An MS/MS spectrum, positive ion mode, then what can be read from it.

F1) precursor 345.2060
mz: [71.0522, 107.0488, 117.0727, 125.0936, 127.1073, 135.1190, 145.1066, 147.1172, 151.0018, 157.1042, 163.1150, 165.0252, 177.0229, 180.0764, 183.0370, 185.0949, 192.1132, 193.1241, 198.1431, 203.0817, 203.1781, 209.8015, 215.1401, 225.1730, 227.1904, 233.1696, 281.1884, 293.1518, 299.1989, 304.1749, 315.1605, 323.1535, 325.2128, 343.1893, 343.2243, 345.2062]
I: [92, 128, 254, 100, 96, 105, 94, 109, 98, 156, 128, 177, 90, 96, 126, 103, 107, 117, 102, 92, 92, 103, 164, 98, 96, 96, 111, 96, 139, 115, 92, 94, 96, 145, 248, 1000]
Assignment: Ion formula probably C21H29O4+. Eluted at 4.5 min.

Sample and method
Species: Cyanobacteria
Instrument: maXis
Preparation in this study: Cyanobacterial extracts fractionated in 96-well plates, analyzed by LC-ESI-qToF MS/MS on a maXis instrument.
Method: LC-ESI-qToF MS/MS, maXis
Project: Cyanobacteria
